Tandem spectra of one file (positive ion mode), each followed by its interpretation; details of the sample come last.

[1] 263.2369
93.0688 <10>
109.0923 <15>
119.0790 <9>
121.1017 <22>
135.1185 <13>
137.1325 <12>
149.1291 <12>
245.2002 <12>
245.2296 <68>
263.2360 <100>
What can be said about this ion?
Ion C18H31O+, likely [M+H]+ of C18H30O; structure open. RT 9.5 min.

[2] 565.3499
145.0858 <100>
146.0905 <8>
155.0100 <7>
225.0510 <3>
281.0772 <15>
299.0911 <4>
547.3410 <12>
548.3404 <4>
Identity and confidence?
Precursor loses H2O to 547.3410. Ion C28H54O9P+, likely [M+H]+ of C28H53O9P; structure open. Likely class: Glycerophospholipids. Estimated probability 0.98. RT 9.5 min.

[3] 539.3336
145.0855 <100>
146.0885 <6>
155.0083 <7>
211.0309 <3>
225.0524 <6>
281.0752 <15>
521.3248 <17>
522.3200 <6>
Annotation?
Precursor loses H2O to 521.3248. Tentative composition C26H52O9P+. RT 9.2 min.

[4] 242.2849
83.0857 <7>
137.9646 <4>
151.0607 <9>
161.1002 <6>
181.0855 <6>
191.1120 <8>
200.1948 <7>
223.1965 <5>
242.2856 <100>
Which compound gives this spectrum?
Tentative composition C16H36N+. RT 9.1 min.

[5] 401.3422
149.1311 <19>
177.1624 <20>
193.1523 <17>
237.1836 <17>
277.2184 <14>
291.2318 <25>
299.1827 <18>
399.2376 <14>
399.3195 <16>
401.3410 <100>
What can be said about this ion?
The ion is C27H45O2+. RT 9.4 min.

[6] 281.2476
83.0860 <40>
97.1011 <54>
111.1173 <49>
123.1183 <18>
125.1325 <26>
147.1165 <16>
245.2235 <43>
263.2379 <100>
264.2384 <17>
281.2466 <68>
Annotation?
Precursor loses H2O to 263.2379. Ion C18H33O2+, likely [M+H]+ of C18H32O2; structure open. Likely class: Fatty Acyls. Estimated probability 0.82. RT 9.5 min.

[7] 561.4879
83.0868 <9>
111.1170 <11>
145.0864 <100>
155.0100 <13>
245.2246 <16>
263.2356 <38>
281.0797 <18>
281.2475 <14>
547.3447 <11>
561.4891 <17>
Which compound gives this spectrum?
Tentative composition C36H65O4+. This scan alone may not settle the call. Estimated probability 0.74. RT 9.5 min.

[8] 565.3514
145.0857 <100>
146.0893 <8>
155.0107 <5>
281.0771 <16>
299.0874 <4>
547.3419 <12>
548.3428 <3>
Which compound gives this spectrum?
Precursor loses H2O to 547.3419. Ion C28H54O9P+, likely [M+H]+ of C28H53O9P; structure open. Likely class: Glycerophospholipids. Estimated probability 0.98. RT 9.5 min.

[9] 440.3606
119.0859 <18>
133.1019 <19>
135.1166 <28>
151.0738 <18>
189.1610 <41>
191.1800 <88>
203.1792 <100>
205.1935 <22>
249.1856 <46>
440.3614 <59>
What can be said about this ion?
The ion is C30H47O2+. What was isolated is the M+1 isotope of that ion. Estimated probability 0.91. RT 9.2 min.

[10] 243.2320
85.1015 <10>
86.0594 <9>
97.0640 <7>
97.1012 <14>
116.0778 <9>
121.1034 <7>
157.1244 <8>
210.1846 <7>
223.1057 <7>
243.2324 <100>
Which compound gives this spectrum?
Ion C15H31O2+, likely [M+H]+ of C15H30O2; structure open. RT 9.3 min.

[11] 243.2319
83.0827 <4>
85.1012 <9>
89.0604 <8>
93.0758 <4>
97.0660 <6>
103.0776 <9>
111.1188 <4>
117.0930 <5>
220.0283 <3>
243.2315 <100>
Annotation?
The ion is C15H31O2+. RT 9.3 min.

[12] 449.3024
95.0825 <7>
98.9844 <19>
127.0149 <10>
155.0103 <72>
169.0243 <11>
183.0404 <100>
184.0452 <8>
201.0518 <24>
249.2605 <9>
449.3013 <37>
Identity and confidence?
Tentative composition C23H46O6P+. Estimated probability 0.58. RT 9.5 min.
Candidates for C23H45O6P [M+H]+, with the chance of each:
- CCCCCC=CCC=CCCCCCCCCOCC(O)COP(=O)(O)OCC (in silico), p=0.10
- CCCCCCCCC=CCCCCCCCC1OCC(COP(=O)(OC)OC)O1, p=0.05
- none of these, p=0.85

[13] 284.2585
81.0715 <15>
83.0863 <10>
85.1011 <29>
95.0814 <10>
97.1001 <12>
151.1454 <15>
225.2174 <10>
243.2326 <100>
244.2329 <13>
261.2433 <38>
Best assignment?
Tentative composition C17H34NO2+. This scan alone may not settle the call. Estimated probability 0.86. RT 9.3 min.

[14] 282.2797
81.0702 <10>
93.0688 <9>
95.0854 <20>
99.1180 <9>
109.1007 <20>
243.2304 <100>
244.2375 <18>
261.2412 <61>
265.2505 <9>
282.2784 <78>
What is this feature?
Tentative composition C18H36NO+. Much of the strong signal is not assigned to this ion. RT 9.4 min.

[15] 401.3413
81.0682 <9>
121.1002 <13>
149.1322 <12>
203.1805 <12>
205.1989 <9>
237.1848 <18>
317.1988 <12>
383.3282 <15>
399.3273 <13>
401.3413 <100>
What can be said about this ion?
The ion is C27H45O2+. RT 9.4 min.

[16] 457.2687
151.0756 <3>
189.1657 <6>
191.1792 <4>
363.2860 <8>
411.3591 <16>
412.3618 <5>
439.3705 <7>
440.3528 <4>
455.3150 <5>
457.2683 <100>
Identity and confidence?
Not annotated. RT 9.1 min.

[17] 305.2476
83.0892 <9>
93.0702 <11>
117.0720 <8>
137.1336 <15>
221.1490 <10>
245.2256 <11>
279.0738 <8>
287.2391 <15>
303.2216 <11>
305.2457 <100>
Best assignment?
Precursor loses C2H4O2 to 245.2256. The ion is C20H33O2+. RT 9.5 min.

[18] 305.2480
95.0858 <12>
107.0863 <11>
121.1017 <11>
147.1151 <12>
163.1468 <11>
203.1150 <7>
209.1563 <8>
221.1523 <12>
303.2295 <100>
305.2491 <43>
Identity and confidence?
The ion is C20H33O2+. This scan alone may not settle the call. RT 9.5 min.

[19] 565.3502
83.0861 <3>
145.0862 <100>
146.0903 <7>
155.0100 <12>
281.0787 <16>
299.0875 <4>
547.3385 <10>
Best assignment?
Ion C28H54O9P+, likely [M+H]+ of C28H53O9P; structure open. Likely class: Glycerophospholipids. Estimated probability 0.98. RT 9.5 min.

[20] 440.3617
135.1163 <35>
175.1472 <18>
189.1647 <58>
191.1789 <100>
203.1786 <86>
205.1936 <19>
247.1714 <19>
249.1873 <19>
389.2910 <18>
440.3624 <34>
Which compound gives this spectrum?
Tentative composition C30H47O2+. What was isolated is the M+1 isotope of that ion. Estimated probability 0.65. RT 9.2 min.

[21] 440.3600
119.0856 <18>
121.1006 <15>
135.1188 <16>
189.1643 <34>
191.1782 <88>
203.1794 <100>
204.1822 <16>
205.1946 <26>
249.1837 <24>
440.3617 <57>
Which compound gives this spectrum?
Tentative composition C30H47O2+. What was isolated is the M+1 isotope of that ion. Estimated probability 0.77. RT 9.2 min.

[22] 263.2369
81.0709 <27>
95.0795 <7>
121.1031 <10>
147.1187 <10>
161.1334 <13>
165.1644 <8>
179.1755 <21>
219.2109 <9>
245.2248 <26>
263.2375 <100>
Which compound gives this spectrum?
The ion is C18H31O+. RT 9.5 min.

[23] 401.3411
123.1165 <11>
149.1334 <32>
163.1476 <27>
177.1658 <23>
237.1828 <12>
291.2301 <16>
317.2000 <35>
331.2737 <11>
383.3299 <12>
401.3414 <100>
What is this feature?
Precursor loses H2O to 383.3299. The ion is C27H45O2+. RT 9.4 min.

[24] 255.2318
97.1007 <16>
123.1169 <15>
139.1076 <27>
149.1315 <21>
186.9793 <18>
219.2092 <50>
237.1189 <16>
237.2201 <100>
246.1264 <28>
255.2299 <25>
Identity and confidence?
Precursor loses H2O to 237.2201. The ion is C16H31O2+. RT 9.2 min.

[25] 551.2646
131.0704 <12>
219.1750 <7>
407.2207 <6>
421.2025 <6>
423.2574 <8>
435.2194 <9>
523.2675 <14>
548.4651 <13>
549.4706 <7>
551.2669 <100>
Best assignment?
Precursor loses CO to 523.2675. RT 9.2 min.

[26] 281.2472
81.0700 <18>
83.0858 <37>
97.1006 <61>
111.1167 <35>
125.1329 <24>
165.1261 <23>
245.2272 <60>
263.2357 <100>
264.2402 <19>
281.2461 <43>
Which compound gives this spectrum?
Precursor loses H2O to 263.2357, 2 H2O to 245.2272. Ion C18H33O2+, likely [M+H]+ of C18H32O2; structure open. Likely class: Fatty Acyls. Estimated probability 0.83. RT 9.5 min.

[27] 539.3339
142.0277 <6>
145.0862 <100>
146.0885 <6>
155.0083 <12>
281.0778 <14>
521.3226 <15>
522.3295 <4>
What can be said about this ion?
Precursor loses H2O to 521.3226. Tentative composition C26H52O9P+. RT 9.2 min.

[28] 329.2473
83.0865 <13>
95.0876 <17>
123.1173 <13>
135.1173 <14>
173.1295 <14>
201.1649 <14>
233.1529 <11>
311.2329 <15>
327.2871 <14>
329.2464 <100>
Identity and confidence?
Tentative composition C22H33O2+. RT 9.3 min.

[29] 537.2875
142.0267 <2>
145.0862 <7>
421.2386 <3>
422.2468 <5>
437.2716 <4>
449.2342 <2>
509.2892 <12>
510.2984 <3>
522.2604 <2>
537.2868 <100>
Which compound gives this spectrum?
Ion C33H37N4O3+, likely [M+H]+ of C33H36N4O3; structure open. Likely class: Tetrapyrroles and derivatives. Estimated probability 0.76. RT 9.4 min.

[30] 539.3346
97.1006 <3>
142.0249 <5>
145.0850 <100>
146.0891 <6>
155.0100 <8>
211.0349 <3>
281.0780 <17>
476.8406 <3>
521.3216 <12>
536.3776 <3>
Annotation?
Precursor loses H2O to 521.3216. Tentative composition C26H52O9P+. RT 9.2 min.

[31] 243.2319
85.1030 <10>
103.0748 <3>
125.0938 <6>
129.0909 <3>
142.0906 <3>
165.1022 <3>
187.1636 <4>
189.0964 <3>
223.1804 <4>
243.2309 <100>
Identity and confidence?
Ion C15H31O2+, likely [M+H]+ of C15H30O2; structure open. RT 9.3 min.

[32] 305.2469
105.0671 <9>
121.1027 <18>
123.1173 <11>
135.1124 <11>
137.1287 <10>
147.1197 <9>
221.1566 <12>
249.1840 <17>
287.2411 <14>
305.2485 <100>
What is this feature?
Precursor loses C4H8 to 249.1840. The ion is C20H33O2+. RT 9.4 min.

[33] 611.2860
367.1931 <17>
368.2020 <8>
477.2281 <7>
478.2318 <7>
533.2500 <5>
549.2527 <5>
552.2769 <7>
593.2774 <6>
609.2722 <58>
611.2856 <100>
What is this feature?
Precursor loses H2O to 593.2774. Tentative composition C35H39N4O6+. RT 9.3 min.

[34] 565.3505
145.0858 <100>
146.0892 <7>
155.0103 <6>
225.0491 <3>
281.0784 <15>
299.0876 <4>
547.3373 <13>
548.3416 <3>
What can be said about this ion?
Precursor loses H2O to 547.3373. Ion C28H54O9P+, likely [M+H]+ of C28H53O9P; structure open. Likely class: Glycerophospholipids. Estimated probability 0.98. RT 9.4 min.

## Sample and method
Organism or sample type: Mus musculus
Instrument: maXis
Sample metadata: treatment: poly I:C, Streptococcus; material: cecum
Study: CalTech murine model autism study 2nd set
